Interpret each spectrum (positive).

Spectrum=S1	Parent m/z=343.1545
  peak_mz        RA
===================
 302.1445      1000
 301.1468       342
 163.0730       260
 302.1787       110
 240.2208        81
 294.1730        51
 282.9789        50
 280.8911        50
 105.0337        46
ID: Tentative composition C20H23O5+. This scan alone may not settle the call. Much of the strong signal is not assigned to this ion. Elutes at 63 s.

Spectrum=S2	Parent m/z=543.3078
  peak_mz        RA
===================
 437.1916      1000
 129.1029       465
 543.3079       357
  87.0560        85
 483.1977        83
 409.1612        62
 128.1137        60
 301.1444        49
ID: Fragments with one fitting formula: 129.1029 C6H13N2O+, 87.0560 C3H7N2O+. No confident formula. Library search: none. Elutes at 43 s.

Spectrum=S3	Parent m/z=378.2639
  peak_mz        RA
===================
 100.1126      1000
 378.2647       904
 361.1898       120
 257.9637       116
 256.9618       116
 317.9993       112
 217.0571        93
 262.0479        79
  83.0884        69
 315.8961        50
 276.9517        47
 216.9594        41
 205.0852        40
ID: Tentative composition C22H36NO4+. Elutes at 83 s.
Annotated peaks: 378.2647 C22H36NO4+ precursor; 205.0852 C12H13O3+; 100.1126 C6H14N+

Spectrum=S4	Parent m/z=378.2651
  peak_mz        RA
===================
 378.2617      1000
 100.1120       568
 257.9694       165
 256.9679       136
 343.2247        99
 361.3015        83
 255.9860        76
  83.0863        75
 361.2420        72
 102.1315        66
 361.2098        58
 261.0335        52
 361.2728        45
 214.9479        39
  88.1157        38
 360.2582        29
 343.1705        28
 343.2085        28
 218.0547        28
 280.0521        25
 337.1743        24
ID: Fragments with one fitting formula: 100.1120 C6H14N+, 83.0863 C6H11+. Formula candidates: C22H36NO4+ (score 0.19, explains 20%). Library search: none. Elutes at 51 s.

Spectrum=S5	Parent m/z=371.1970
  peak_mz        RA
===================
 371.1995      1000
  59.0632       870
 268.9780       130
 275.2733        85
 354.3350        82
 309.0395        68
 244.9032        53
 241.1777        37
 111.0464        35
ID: Tentative composition C21H27N2O4+. Another ion of the same compound would help confirm this. Elutes at 64 s.

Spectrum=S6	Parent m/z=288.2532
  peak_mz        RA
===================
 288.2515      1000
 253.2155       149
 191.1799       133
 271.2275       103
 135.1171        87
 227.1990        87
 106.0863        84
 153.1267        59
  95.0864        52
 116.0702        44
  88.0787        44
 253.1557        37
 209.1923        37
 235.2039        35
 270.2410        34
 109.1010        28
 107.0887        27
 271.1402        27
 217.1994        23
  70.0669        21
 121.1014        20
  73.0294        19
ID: Neutral losses: NH3 to 271.2275, H2O + NH3 to 253.2155. Formula candidates: C16H34NO3+ (score 0.91, explains 58%). If right, neutral C16H33NO3, [M+H]+. If C16H34NO3+: fragments: 271.2275 C16H31O3+, 253.2155 C16H29O2+, 191.1799 C14H23+, 153.1267 C10H17O+, 135.1171 C10H15+, 121.1014 C9H13+, 116.0702 C5H10NO2+, 109.1010 C8H13+, 106.0863 C4H12NO2+, 95.0864 C7H11+, 73.0294 C3H5O2+. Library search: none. Elutes at 55 s.

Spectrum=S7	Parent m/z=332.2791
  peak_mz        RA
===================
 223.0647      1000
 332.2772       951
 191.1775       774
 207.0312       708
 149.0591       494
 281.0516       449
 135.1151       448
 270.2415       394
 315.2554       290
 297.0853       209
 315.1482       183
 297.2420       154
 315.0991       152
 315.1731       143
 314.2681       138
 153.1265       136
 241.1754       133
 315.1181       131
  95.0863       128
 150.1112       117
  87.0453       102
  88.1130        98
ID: Reads as metal adduct ion. This scan alone may not settle the call. Elutes at 55 s.

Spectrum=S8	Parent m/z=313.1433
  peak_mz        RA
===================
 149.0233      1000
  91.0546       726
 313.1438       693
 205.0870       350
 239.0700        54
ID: Likely Benzyl butyl phthalate, CCCCOC(=O)c1ccccc1C(=O)OCc1ccccc1 or a close isomer (C19H20O4, [M+H]+). Likely class: Benzene and substituted derivatives. Elutes at 80 s.
Annotated peaks: 313.1438 C19H21O4+ precursor; 239.0700 C15H11O3+ (loss of C4H10O); 205.0870 C12H13O3+; 149.0233 C8H5O3+; 91.0546 C7H7+
Candidates for C19H20O4 [M+H]+, with the chance of each: Benzyl butyl phthalate, CCCCOC(=O)c1ccccc1C(=O)OCc1ccccc1 (0.45); something else (0.55)

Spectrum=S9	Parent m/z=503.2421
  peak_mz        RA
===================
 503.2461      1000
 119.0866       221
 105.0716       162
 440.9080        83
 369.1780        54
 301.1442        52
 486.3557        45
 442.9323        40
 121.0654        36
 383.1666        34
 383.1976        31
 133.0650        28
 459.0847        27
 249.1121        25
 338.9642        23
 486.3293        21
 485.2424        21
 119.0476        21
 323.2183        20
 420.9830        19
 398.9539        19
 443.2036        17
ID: Fragments with one fitting formula: 121.0654 C8H9O+, 119.0866 C9H11+. No confident formula. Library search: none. Elutes at 99 s.

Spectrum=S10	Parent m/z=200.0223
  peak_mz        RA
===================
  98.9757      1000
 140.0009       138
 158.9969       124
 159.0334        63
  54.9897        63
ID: Probably not a sample metabolite as such: calcium adduct ion, CaC6H10NO4+. Elutes at 52 s.

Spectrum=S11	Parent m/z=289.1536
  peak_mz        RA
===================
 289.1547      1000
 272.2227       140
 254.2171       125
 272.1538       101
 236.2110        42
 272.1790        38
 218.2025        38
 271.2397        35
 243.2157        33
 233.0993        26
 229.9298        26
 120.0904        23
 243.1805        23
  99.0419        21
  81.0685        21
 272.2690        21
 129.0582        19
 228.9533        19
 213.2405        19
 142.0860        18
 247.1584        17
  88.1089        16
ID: Composition C12H27NaO4P+; not identified further. Another ion of the same compound would help confirm this. Elutes at 69 s.

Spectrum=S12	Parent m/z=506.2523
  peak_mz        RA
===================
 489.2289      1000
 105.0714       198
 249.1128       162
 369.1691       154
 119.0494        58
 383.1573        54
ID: Tentative composition C30H36NO6+. Elutes at 86 s.
Annotated peaks: 489.2289 C30H33O6+ (loss of NH3); 369.1691 C22H25O5+; 249.1128 C14H17O4+; 119.0494 C8H7O+

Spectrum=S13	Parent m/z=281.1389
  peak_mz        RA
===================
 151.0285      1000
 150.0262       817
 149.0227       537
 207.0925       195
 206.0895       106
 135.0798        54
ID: Composition C15H21O5+; not identified further. This scan alone may not settle the call. Much of the strong signal is not assigned to this ion. Elutes at 42 s.

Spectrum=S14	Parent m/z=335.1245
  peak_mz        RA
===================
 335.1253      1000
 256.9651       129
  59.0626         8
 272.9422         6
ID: Composition C19H20NaO4+; not identified further. Another ion of the same compound would help confirm this. Elutes at 85 s.

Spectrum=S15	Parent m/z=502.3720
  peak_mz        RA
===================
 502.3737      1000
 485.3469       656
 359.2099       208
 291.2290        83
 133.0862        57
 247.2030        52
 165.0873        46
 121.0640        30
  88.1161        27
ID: [M+NH4]+ of C27H48O7; a weak lead is CCCCCCCCCc1ccc(OCCOCCOCCOCCOCCOCCO)cc1 or something close to it. This scan alone may not settle the call. Elutes at 86 s.
Annotated peaks: 502.3737 C27H52NO7+ precursor; 485.3469 C27H49O7+ (loss of NH3); 121.0640 C8H9O+
Candidates for C27H48O7 [M+NH4]+, with the chance of each: CCCCCCCCCc1ccc(OCCOCCOCCOCCOCCOCCO)cc1 (0.30); CCCCCCC(C)(C)c1ccc(OCCOCCOCCOCCOCCOCCO)cc1 (0.04); CCC(C)CCC(CC)c1ccc(OCCOCCOCCOCCOCCOCCO)cc1 (0.04); CCCCCC(C)(CC)c1ccc(OCCOCCOCCOCCOCCOCCO)cc1 (0.03); something else (0.59)

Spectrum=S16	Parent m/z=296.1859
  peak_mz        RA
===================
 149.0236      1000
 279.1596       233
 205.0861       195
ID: Likely Dibutyl phthalate, CCCCOC(=O)c1ccccc1C(=O)OCCCC or a close isomer (C16H22O4, [M+NH4]+). Likely class: Benzene and substituted derivatives. Elutes at 91 s.
Annotated peaks: 279.1596 C16H23O4+ (loss of NH3); 149.0236 C8H5O3+
Candidates for C16H22O4 [M+NH4]+, with the chance of each: Dibutyl phthalate, CCCCOC(=O)c1ccccc1C(=O)OCCCC (0.45); Diisobutyl phthalate, CC(C)COC(=O)c1ccccc1C(=O)OCC(C)C (0.03); something else (0.52)

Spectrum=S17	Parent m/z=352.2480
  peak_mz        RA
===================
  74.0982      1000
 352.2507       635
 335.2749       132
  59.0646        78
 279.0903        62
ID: Tentative composition C20H34NO4+. The call may need more than this one scan. Much of the strong signal is not assigned to this ion. Elutes at 76 s.

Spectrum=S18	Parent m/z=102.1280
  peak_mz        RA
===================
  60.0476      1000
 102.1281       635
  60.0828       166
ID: Tentative composition C6H16N+. Elutes at 62 s.

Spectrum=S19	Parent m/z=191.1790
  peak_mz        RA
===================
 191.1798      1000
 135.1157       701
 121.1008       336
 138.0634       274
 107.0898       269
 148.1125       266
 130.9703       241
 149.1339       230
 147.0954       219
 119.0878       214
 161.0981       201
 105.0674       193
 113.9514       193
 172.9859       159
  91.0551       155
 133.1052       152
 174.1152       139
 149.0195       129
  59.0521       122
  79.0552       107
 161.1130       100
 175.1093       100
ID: Tentative composition C14H23+. Elutes at 50 s.

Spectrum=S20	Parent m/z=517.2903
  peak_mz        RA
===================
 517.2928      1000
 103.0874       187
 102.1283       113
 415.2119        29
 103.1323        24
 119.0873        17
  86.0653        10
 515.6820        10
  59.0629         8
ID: Fragments with one fitting formula: 103.0874 C4H11N2O+, 102.1283 C6H16N+. No confident formula. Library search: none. Elutes at 41 s.

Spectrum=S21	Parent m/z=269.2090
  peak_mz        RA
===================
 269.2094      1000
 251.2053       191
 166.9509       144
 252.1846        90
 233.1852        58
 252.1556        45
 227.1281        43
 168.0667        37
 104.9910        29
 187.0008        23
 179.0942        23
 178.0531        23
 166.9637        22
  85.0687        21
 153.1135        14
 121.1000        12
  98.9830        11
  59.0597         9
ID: Fragments with one fitting formula: 153.1135 C7H13N4+. No confident formula. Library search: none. Elutes at 78 s.

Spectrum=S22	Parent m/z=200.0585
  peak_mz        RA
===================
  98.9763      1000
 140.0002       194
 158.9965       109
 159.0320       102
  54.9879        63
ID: Probably not a sample metabolite as such: calcium adduct ion, CaC7H14NO3+. Elutes at 83 s.

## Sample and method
Material: lipid standards
Method: positive mode
Run type: standard
Data set: Metabolomics Workbench ST000753 - GNPS - Comparison of the metabolome and lipidome of wild type and mdx/mTR mice
